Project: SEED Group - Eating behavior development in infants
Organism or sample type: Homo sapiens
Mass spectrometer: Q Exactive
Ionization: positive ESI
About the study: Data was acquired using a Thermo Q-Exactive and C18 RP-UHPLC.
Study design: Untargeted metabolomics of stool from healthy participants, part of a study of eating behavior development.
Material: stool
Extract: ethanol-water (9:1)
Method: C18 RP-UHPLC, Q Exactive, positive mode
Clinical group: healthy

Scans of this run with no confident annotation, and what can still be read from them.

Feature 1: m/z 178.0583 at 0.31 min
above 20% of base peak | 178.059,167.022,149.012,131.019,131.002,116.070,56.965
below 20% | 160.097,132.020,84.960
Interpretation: The ion is C6H9N3NaO2+. This ion alone may not settle the call. Much of the strong signal is not assigned to this ion.

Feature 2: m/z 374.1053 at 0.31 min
above 20% of base peak | 374.106 [precursor],356.095 [C13H19NNaO9+ (loss of H2O)],261.129,243.119,231.082
below 20% | 338.084,303.175,275.146,257.134,253.068 [C10H14NaO6+]
Interpretation: Ion C13H21NNaO10+, likely [M+Na]+ of C13H21NO10; structure open. Confidence 0.82.
Structure candidates for C13H21NO10 [M+Na]+, most likely first: N-Acetyl-9-O-acetylneuraminic acid, CC(=O)NC1C(O)CC(O)(C(=O)O)OC1C(O)C(O)COC(C)=O, p=30% | CC(=O)NC1C(O)CC(O)(C(=O)O)OC1C(O)C(O)CCC(=O)O, p=9% | CC(=O)NC1C(O)CC(O)(C(=O)O)OC1C(O)C(CO)OC(C)=O, p=9% | CC(=O)NC1C(O)CC(O)(C(=O)O)OC1C(O)C(O)C(O)C(C)=O, p=8% | 7-O-Acetyl-N-acetylneuraminic acid, CC(=O)NC1C(O)CC(O)(C(=O)O)OC1C(OC(C)=O)C(O)CO, p=6% | other, p=38%

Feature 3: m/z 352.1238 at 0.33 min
above 20% of base peak | 334.113 [C13H20NO9+ (loss of H2O)],316.102 [C13H18NO8+ (loss of 2 H2O)],196.060,182.045 [C8H8NO4+],179.034 [C9H7O4+],178.050 [C9H8NO3+],151.039 [C8H7O3+],150.055 [C8H8NO2+],121.028 [C7H5O2+],85.028 [C4H5O2+]
Interpretation: [M+H]+ of C13H21NO10; a weak lead is N-Acetyl-9-O-acetylneuraminic acid, CC(=O)NC1C(O)CC(O)(C(=O)O)OC1C(O)C(O)COC(C)=O or something close to it. Confidence 0.51.
Structure candidates for C13H21NO10 [M+H]+, most likely first: N-Acetyl-9-O-acetylneuraminic acid, CC(=O)NC1C(O)CC(O)(C(=O)O)OC1C(O)C(O)COC(C)=O, p=38% | 7-O-Acetyl-N-acetylneuraminic acid, CC(=O)NC1C(O)CC(O)(C(=O)O)OC1C(OC(C)=O)C(O)CO, p=7% | CC(=O)OCC(O)C(O)C1OC(O)(C(=O)O)CC(O)(C(C)=O)C1N, p=4% | CC(=O)NC1C(OC(C)=O)CC(O)(C(=O)O)OC1C(O)C(O)CO, p=4% | other, p=47%

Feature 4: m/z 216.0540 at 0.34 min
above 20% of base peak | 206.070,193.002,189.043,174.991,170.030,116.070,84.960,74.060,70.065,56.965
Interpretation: Reads as calcium adduct ion (CaC7H14NO4+). Confidence 0.56.

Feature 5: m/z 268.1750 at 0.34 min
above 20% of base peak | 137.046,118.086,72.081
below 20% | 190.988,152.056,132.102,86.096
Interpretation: Best ion formula, uncertain: C11H26NO6+. This spectrum alone may not be enough to confirm it. Confidence 0.80.

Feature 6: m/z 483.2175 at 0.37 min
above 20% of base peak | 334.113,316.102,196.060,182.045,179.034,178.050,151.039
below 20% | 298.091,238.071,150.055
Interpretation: No confident match or formula.

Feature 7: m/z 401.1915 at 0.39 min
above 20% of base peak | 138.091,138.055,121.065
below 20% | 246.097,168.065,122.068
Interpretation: Formula candidates: C18H29N2O8+ (97% of fragment height). Assuming C18H29N2O8+: fragment formulas: 246.097 C10H16NO6+, 168.065 C8H10NO3+, 138.091 C8H12NO+, 138.055 C7H8NO2+, 121.065 C8H9O+.

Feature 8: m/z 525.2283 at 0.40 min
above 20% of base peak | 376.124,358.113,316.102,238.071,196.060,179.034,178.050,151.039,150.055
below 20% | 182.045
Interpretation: No confident match or formula.

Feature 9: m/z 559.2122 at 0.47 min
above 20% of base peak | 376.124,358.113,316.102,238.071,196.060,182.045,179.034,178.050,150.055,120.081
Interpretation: Formula candidates: C24H35N2O13+ (100% of fragment height). Assuming C24H35N2O13+: fragment formulas: 376.124 C15H22NO10+, 358.113 C15H20NO9+, 316.102 C13H18NO8+, 238.071 C11H12NO5+, 196.060 C9H10NO4+, 182.045 C8H8NO4+, 179.034 C9H7O4+, 178.050 C9H8NO3+, 150.055 C8H8NO2+, 120.081 C8H10N+.

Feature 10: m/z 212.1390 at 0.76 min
above 20% of base peak | 212.140 [precursor],203.022,166.097 [C8H12N3O+ (loss of C2H6O)],114.066 [C4H8N3O+ (loss of C6H10O)],99.080 [C6H11O+],71.049 [C4H7O+]
below 20% | 185.012,175.028,139.051,56.965
Interpretation: Ion C10H18N3O2+, likely [M+H]+ of C10H17N3O2; structure open. Confidence 0.89.

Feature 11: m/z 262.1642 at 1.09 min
above 20% of base peak | 262.164 [precursor],147.065 [C6H11O4+],132.102 [C6H14NO2+],129.054 [C6H9O3+],116.107 [C6H14NO+],86.096 [C5H12N+],84.044 [C4H6NO+],73.065 [C4H9O+],72.081 [C4H10N+]
below 20% | 111.044 [C6H7O2+]
Interpretation: Best ion formula, uncertain: C12H24NO5+. Confidence 0.59.

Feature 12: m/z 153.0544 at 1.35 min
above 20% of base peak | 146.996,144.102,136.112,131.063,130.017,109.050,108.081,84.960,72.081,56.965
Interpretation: Not annotated.

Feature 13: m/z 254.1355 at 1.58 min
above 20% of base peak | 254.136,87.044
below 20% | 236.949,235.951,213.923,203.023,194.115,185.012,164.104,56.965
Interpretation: The ion is C11H21NNaO4+. This ion alone may not settle the call.

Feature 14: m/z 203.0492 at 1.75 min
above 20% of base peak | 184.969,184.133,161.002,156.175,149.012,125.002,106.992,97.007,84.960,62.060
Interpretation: Losses from the precursor: C3H6 to 161.002, C6H6 to 125.002. Fragments with one fitting formula: 62.060 C2H8NO+.

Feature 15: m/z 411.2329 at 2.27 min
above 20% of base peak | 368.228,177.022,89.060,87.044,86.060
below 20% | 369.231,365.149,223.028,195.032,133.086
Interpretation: Losses from the precursor: HNCO to 368.228. Fragments with one fitting formula: 89.060 C4H9O2+, 87.044 C4H7O2+, 86.060 C4H8NO+. Possible markers: 89.060 (polyethylene glycol unit). Formula candidates: C17H35N2O9+ (59% of fragment height).

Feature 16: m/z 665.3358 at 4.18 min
above 20% of base peak | 665.335 [precursor],133.086,89.060 [C4H9O2+],87.044 [C4H7O2+]
below 20% | 447.345,225.185 [C14H25O2+],177.112 [C8H17O4+],102.067,81.034 [C5H5O+],73.029 [C3H5O2+]
Interpretation: Ion C29H54NaO15+, likely [M+Na]+ of C29H54O15; structure open. This ion alone may not settle the call. Confidence 0.81.

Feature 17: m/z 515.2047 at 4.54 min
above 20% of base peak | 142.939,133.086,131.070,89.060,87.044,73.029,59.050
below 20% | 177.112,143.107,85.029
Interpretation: Fragments with one fitting formula: 143.107 C8H15O2+, 131.070 C6H11O3+, 89.060 C4H9O2+, 87.044 C4H7O2+, 85.029 C4H5O2+, 73.029 C3H5O2+, 59.050 C3H7O+. Possible markers: 89.060 (polyethylene glycol unit).

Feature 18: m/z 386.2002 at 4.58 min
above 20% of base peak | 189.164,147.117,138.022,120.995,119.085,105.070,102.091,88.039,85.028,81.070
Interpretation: Formula candidates: C19H32NO5S+ (100% of fragment height). Top candidate: [M+H]+ of C19H31NO5S. Assuming C19H32NO5S+: main product ions: 189.164 C14H21+, 147.117 C11H15+, 138.022 C3H8NO3S+, 120.995 C3H5O3S+, 119.085 C9H11+, 105.070 C8H9+, 102.091 C5H12NO+, 88.039 C3H6NO2+, 85.028 C4H5O2+, 81.070 C6H9+.

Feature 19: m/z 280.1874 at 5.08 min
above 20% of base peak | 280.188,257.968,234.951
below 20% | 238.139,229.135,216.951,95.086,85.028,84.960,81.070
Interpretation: Losses from the precursor: C3H6 to 238.139. Fragments with one fitting formula: 95.086 C7H11+, 85.028 C4H5O2+, 81.070 C6H9+.

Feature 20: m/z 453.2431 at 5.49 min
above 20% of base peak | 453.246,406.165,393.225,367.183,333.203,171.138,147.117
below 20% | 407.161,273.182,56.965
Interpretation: Fragments with one fitting formula: 171.138 C10H19O2+, 147.117 C11H15+.

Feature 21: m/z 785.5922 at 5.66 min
above 20% of base peak | 387.155,357.279 [C24H37O2+],295.226 [C18H31O3+],133.086,95.085 [C7H11+],91.054 [C7H7+],89.060,87.044 [C4H7O2+],81.070 [C6H9+],67.054 [C5H7+]
Interpretation: Best ion formula, uncertain: C48H81O8+. Confidence 0.85.

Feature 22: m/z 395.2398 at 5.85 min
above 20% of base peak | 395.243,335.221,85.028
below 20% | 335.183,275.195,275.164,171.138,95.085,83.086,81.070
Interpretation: Fragments with one fitting formula: 171.138 C10H19O2+, 95.085 C7H11+, 85.028 C4H5O2+, 83.086 C6H11+, 81.070 C6H9+.

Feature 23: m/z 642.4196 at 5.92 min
above 20% of base peak | 199.169 [C12H23O2+],151.075 [C9H11O2+],133.086,89.060
below 20% | 431.352 [C28H47O3+],171.138 [C10H19O2+],118.086,101.060 [C5H9O2+],87.044 [C4H7O2+],81.070 [C6H9+]
Interpretation: Ion C34H60NO10+, likely [M+NH4]+ of C34H56O10; structure open. This scan alone may not settle the call. Confidence 0.86.

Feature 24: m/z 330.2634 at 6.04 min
above 20% of base peak | 268.263 [C17H34NO+ (loss of CH2O3)],120.065,102.055,95.085 [C7H11+],74.060
below 20% | 313.219,269.266,193.195 [C14H25+],109.101 [C8H13+],81.070 [C6H9+]
Interpretation: The ion is C18H36NO4+. This scan alone may not settle the call. Confidence 0.90.

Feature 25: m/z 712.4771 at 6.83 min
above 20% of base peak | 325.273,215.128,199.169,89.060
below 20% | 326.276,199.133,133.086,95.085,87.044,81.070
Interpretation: Fragments with one fitting formula: 95.085 C7H11+, 89.060 C4H9O2+, 87.044 C4H7O2+, 81.070 C6H9+. Possible markers: 89.060 (polyethylene glycol unit).

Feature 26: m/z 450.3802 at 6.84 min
above 20% of base peak | 151.096 [C6H15O4+],89.060,85.028 [C4H5O2+],81.070 [C6H9+],69.070 [C5H9+]
below 20% | 133.086,109.101 [C8H13+],95.085 [C7H11+],60.081,57.070 [C4H9+]
Interpretation: Ion C24H52NO6+, likely [M+NH4]+ of C24H48O6; structure open. Confidence 0.74.
Structure candidates for C24H48O6 [M+NH4]+, most likely first: CCCCCCC(O)CCCCCCCCCCC(=O)OCCOCCOCCO (in silico), p=14% | other, p=86%

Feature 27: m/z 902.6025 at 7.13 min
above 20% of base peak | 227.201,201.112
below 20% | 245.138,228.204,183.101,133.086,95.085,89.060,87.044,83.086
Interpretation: Fragments with one fitting formula: 89.060 C4H9O2+.

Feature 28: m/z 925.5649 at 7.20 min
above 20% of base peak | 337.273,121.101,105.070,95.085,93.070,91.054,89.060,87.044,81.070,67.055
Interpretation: Fragments with one fitting formula: 121.101 C9H13+, 105.070 C8H9+, 95.085 C7H11+, 93.070 C7H9+, 91.054 C7H7+, 89.060 C4H9O2+, 87.044 C4H7O2+, 81.070 C6H9+, 67.055 C5H7+. Possible markers: 91.054 (benzyl or tropylium), 89.060 (polyethylene glycol unit).

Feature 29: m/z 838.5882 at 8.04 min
above 20% of base peak | 227.201 [C14H27O2+],225.149 [C13H21O3+],89.060 [C4H9O2+]
below 20% | 255.231 [C16H31O2+],199.169 [C12H23O2+],133.086,95.085 [C7H11+],93.070 [C7H9+],87.044 [C4H7O2+],81.070 [C6H9+]
Interpretation: Best ion formula, uncertain: C41H85NNaO14+. This ion alone may not settle the call. Confidence 0.54.
